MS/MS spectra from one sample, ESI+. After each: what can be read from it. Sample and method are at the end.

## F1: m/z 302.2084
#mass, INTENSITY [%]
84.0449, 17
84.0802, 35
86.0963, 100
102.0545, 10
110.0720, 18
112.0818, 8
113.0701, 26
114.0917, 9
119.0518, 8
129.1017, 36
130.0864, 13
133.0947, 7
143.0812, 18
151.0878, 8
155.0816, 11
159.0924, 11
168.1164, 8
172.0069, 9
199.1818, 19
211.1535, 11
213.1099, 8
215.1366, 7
Tentative composition C14H28N3O4+. Eluted at 2.2 min.
Peak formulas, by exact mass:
m/z 84.0449 C4H6NO+
m/z 84.0802 C5H10N+
m/z 86.0963 C5H12N+
m/z 102.0545 C4H8NO2+
m/z 110.0720 C5H8N3+ (C9H20O4 lost)
m/z 113.0701 C5H9N2O+ (C9H19NO3 lost)
m/z 114.0917 C6H12NO+ (C8H16N2O3 lost)
m/z 129.1017 C6H13N2O+ (C8H15NO3 lost)
m/z 130.0864 C6H12NO2+ (C8H16N2O2 lost)
m/z 143.0812 C6H11N2O2+ (C8H17NO2 lost)
m/z 155.0816 C7H11N2O2+ (C7H17NO2 lost)
m/z 159.0924 C10H11N2+ (C4H17NO4 lost)

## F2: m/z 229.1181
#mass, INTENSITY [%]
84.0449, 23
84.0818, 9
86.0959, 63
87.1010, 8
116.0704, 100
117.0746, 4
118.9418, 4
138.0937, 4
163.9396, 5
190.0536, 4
Composition C10H17N2O4+; not identified further. Class: Carboxylic acids and derivatives. A better scan would help confirm this. Eluted at 2.1 min.
Peak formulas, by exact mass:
m/z 84.0449 C4H6NO+ (C6H11NO3 lost)
m/z 86.0959 C5H12N+ (C5H5NO4 lost)
m/z 116.0704 C5H10NO2+ (C5H7NO2 lost)

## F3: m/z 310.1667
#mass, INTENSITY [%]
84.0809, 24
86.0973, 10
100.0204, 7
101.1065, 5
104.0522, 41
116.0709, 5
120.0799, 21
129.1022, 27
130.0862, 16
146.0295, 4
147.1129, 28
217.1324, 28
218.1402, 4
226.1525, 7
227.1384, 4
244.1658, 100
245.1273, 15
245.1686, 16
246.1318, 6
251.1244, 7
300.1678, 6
Low-mass fragments fit 120.0799 C8H10N+, 86.0973 C5H12N+, 84.0809 C5H10N+. Often a marker: 120.0799 (phenylalanine immonium), 84.0809 (lysine or pipecolate immonium); isomers are possible. Formula: undetermined. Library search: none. Eluted at 2.4 min.

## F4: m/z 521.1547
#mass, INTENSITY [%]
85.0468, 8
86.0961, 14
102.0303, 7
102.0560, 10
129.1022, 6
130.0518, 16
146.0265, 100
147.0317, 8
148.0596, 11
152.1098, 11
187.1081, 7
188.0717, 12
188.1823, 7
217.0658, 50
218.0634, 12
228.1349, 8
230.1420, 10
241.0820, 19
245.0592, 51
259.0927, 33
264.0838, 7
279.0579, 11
Low-mass fragments fit 86.0961 C5H12N+. Formula: undetermined. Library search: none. Eluted at 2.0 min.

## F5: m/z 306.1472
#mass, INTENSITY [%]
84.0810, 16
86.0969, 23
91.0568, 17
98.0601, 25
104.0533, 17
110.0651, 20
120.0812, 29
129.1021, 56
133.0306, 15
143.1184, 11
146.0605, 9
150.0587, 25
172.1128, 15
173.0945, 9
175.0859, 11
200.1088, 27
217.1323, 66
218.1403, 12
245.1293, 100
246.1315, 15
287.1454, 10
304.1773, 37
Tentative composition C12H24N3O4S+. A better scan would help confirm this. Eluted at 2.0 min.

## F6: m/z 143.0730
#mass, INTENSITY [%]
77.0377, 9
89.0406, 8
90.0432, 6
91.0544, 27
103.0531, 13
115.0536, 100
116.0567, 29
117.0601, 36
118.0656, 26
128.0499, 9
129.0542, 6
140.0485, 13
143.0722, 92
Low-mass fragments fit 128.0499 C9H6N+, 115.0536 C9H7+, 77.0377 C6H5+. Formula: undetermined. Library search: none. Eluted at 2.0 min.

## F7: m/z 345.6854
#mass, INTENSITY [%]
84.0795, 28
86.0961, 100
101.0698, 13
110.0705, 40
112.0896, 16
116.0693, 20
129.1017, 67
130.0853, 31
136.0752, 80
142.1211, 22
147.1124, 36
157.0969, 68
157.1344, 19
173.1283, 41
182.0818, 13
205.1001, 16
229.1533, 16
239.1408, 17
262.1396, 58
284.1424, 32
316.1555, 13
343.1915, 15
Low-mass fragments fit 110.0705 C5H8N3+, 86.0961 C5H12N+. Often a marker: 110.0705 (histidine immonium), 86.0961 (leucine or isoleucine immonium); isomers are possible. Formula: undetermined. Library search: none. Eluted at 2.2 min.

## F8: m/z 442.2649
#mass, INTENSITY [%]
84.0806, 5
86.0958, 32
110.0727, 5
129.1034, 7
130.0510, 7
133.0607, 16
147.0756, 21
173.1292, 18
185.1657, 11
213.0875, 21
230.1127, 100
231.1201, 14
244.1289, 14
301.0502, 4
Ion C20H36N5O6+, likely [M+H]+ of C20H35N5O6; structure open. Eluted at 2.1 min.
Peak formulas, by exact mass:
m/z 84.0806 C5H10N+
m/z 86.0958 C5H12N+
m/z 133.0607 C4H9N2O3+
m/z 147.0756 C5H11N2O3+
m/z 173.1292 C8H17N2O2+
m/z 185.1657 C10H21N2O+
m/z 213.0875 C9H13N2O4+
m/z 230.1127 C9H16N3O4+
m/z 244.1289 C10H18N3O4+ (C10H18N2O2 lost)
Possible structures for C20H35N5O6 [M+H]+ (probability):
0.10 CCC(C)C(N)C(=O)NC(C(=O)N1CCCC1C(=O)NC(CC(N)=O)C(=O)O)C(C)C (in silico)
0.05 CC(C)CC(N)C(=O)NC(C(=O)N1CCCC1C(=O)NC(CC(N)=O)C(=O)O)C(C)C (in silico)
0.85 not listed

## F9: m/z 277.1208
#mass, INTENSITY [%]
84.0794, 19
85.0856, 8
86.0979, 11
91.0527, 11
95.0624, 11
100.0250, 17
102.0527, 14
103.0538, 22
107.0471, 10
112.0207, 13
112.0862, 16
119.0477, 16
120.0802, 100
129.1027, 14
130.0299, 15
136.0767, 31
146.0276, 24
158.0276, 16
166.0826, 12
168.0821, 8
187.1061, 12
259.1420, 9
Low-mass fragments fit 129.1027 C6H13N2O+, 120.0802 C8H10N+, 112.0862 C5H10N3+, 103.0538 C8H7+. Often a marker: 120.0802 (phenylalanine immonium); isomers are possible. Formula: undetermined. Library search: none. Eluted at 2.1 min.

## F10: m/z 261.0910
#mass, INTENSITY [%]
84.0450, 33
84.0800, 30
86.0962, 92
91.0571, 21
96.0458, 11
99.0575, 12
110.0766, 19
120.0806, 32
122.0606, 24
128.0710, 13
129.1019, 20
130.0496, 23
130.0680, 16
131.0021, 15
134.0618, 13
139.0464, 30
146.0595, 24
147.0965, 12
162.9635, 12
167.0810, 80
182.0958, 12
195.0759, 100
Tentative composition C10H17N2O4S+. A better scan would help confirm this. Eluted at 2.1 min.
Peak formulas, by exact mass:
m/z 84.0450 C4H6NO+ (C6H11NO3S lost)
m/z 84.0800 C5H10N+ (C5H7NO4S lost)
m/z 86.0962 C5H12N+ (C5H5NO4S lost)
m/z 91.0571 C4H11S+ (C6H6N2O4 lost)
m/z 120.0806 C8H10N+ (C2H7NO4S lost)
m/z 122.0606 C7H8NO+ (C3H9NO3S lost)
m/z 128.0710 C6H10NO2+ (C4H7NO2S lost)
m/z 129.1019 C6H13N2O+ (C4H4O3S lost)
m/z 130.0496 C5H8NO3+ (C5H9NOS lost)
m/z 130.0680 C6H12NS+ (C4H5NO4 lost)
m/z 146.0595 C9H8NO+ (CH9NO3S lost)
m/z 167.0810 C8H11N2O2+ (C2H6O2S lost)
m/z 195.0759 C9H11N2O3+ (CH6OS lost)
Possible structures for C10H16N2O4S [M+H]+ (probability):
0.11 PyroGlu-Met, CSCCC(NC(=O)C1CCC(=O)N1)C(=O)O
0.89 not listed

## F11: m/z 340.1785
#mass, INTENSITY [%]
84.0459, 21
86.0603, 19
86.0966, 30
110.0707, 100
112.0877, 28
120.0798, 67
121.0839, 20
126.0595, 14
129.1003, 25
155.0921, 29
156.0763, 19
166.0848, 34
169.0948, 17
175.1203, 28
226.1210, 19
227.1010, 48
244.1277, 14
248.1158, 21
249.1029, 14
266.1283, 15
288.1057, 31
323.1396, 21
Likely Alogliptin, Cn1c(=O)cc(N2CCCC(N)C2)n(Cc2ccccc2C#N)c1=O or a close isomer (C18H21N5O2, [M+H]+). A better scan would help confirm this. Eluted at 2.1 min.
Peak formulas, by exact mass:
m/z 86.0603 C4H8NO+
m/z 86.0966 C5H12N+
m/z 110.0707 C5H8N3+
m/z 112.0877 C5H10N3+
m/z 120.0798 C8H10N+
m/z 155.0921 C6H11N4O+ (C12H11NO lost)
m/z 156.0763 C6H10N3O2+ (C12H12N2 lost)
m/z 166.0848 C7H10N4O+•
m/z 169.0948 C6H11N5O+•
m/z 226.1210 C13H14N4+•
m/z 249.1029 C16H13N2O+ (C2H9N3O lost)
m/z 266.1283 C16H16N3O+ (C2H6N2O lost)
Possible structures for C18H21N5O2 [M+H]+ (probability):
0.40 Alogliptin, Cn1c(=O)cc(N2CCCC(N)C2)n(Cc2ccccc2C#N)c1=O
0.60 not listed

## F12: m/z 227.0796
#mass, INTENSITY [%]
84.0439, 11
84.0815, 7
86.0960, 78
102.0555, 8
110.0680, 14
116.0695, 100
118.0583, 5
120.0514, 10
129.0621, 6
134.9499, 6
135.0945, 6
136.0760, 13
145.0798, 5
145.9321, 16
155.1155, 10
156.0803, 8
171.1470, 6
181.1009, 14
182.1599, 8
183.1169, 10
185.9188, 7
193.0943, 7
Tentative composition C11H12N2NaO2+. Another ion of the same compound would help confirm this. Eluted at 2.0 min.

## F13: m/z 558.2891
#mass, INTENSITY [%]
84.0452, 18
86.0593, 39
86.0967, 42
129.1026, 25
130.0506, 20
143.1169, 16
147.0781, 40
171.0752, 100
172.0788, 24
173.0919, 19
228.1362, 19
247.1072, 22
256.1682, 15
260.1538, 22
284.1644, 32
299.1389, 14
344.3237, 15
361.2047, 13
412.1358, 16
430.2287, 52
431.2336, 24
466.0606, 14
Ion C23H40N7O9+, likely [M+H]+ of C23H39N7O9; structure open. A better scan would help confirm this. Eluted at 2.1 min.
Peak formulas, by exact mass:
m/z 84.0452 C4H6NO+
m/z 86.0593 C4H8NO+
m/z 86.0967 C5H12N+
m/z 129.1026 C6H13N2O+
m/z 130.0506 C5H8NO3+
m/z 147.0781 C8H9N3+•
m/z 171.0752 C5H9N5O2+•
m/z 173.0919 C7H13N2O3+
m/z 247.1072 C13H15N2O3+
m/z 284.1644 C18H22NO2+
m/z 299.1389 C17H19N2O3+
m/z 361.2047 C10H29N6O8+ (C13H11NO lost)
m/z 412.1358 C17H22N3O9+ (C6H18N4 lost)
m/z 430.2287 C18H32N5O7+ (C5H8N2O2 lost)

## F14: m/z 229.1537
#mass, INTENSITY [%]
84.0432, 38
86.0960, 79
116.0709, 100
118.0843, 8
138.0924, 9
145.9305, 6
Ion C11H21N2O3+, likely [M+H]+ of C11H20N2O3; structure open. Class: Carboxylic acids and derivatives. Eluted at 2.2 min.
Peak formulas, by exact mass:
m/z 86.0960 C5H12N+ (C6H9NO3 lost)
m/z 116.0709 C5H10NO2+ (C6H11NO lost)

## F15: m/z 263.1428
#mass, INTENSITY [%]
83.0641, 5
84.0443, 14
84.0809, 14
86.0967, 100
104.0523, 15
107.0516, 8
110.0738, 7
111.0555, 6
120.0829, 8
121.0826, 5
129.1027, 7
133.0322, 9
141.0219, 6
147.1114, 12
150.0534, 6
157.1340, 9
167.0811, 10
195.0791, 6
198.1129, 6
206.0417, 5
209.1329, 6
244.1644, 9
[M+H]+ of C11H22N2O3S; a weak lead is H-Ile-Met-OH, CCC(C)C(N)C(=O)NC(CCSC)C(=O)O or something close to it. Class: Carboxylic acids and derivatives. Eluted at 2.2 min.
Peak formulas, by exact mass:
m/z 84.0443 C4H6NO+ (C7H17NO2S lost)
m/z 84.0809 C5H10N+ (C6H13NO3S lost)
m/z 86.0967 C5H12N+ (C6H11NO3S lost)
m/z 104.0523 C4H10NS+ (C7H13NO3 lost)
m/z 107.0516 C4H11OS+ (C7H12N2O2 lost)
m/z 111.0555 C5H7N2O+ (C6H16O2S lost)
m/z 129.1027 C6H13N2O+ (C5H10O2S lost)
m/z 133.0322 C5H9O2S+ (C6H14N2O lost)
m/z 157.1340 C8H17N2O+ (C3H6O2S lost)
m/z 167.0811 C8H11N2O2+ (C3H12OS lost)
m/z 195.0791 C6H15N2O3S+ (C5H8 lost)
m/z 198.1129 C10H16NO3+ (CH7NS lost)
m/z 209.1329 C8H21N2O2S+ (C3H2O lost)
Possible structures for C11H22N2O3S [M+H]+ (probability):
0.17 Leu-met, CSCCC(NC(=O)C(N)CC(C)C)C(=O)O
0.06 H-Ile-Met-OH, CCC(C)C(N)C(=O)NC(CCSC)C(=O)O
0.77 not listed

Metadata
Organism or sample type: Lactobacillus gasseri
MS platform: maXis
Preparation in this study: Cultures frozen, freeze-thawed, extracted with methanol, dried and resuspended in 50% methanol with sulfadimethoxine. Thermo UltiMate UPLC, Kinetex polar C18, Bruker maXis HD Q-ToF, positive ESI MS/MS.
Extract: methanol
Method: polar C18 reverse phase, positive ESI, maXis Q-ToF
Time: 72 h anaerobic incubation
Material: bacterial culture
Medium: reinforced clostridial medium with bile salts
Strain: Lactobacillus gasseri EX336960VC13
Project: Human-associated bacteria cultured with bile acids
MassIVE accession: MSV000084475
